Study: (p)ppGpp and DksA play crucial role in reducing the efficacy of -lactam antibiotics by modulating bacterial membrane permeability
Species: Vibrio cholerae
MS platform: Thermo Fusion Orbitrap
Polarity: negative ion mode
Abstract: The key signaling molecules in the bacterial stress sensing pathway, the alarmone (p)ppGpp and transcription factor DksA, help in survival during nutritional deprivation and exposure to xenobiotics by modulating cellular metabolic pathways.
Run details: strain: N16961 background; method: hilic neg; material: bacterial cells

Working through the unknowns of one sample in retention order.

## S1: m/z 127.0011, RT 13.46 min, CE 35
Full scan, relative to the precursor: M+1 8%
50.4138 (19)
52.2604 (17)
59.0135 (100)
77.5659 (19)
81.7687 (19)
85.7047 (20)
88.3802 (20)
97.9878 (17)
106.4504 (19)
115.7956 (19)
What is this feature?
Tentative composition C3H4NaO4-. This ion alone may not settle the call. Much of the strong signal is not assigned to this ion.

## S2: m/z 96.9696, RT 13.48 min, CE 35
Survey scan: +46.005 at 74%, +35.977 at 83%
52.8815 (8)
60.9927 (100) <CHO3- loss of HCl>
61.4770 (8)
63.3848 (8)
65.4640 (8)
74.2665 (8)
78.9587 (74) <CClO2- loss of H2O>
89.9293 (10)
94.4640 (10)
Identity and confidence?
CH2ClO3-; most likely CH3ClO3 as [M-H]-. No structure assigned. A better scan would help confirm this. Confidence 0.75.
Structure candidates, most likely first: 0.28 chloromethanetriol, OC(O)(O)Cl as [M-H]-; 0.09 Carbonic acid, O=C(O)O as [M+Cl]-; 0.63 something else

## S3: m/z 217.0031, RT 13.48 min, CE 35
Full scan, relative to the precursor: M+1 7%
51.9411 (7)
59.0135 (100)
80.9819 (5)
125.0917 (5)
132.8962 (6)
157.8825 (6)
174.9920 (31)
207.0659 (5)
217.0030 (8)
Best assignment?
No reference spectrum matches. Ranked ion formulas (unconfirmed): C4H11O6P2- 0.25. Losses from the precursor: C2H2O to 174.9920.

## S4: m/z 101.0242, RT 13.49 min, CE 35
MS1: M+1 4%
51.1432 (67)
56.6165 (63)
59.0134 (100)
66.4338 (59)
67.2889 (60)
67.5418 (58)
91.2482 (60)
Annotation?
The ion is C4H5O3-. A better scan would help confirm this. Much of the strong signal is not assigned to this ion.

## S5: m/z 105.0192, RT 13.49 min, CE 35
54.4791 (1)
59.0135 (100) <C2H3O2- loss of CH2O2>
84.5722 (1)
100.1723 (1)
100.4616 (1)
Which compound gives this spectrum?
The ion is C3H5O4-. A better scan would help confirm this. Confidence 0.98.

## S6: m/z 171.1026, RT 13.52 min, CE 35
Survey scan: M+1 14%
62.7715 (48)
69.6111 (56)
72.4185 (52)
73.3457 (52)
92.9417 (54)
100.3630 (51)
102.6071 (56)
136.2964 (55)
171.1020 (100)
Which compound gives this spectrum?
Tentative composition C9H15O3-. A better scan would help confirm this. Much of the strong signal is not assigned to this ion.

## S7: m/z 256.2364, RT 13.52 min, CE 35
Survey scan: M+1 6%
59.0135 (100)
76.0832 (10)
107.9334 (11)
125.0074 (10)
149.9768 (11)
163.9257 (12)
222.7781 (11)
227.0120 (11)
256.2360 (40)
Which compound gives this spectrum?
The ion is C16H31O2-. The selected precursor is its M+1 isotope peak. Confidence 0.98.

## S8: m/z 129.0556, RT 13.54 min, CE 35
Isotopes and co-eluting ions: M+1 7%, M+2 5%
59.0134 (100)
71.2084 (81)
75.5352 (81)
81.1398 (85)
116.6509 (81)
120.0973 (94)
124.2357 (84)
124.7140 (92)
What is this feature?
Tentative composition C6H9O3-. A better scan would help confirm this. Much of the strong signal is not assigned to this ion.
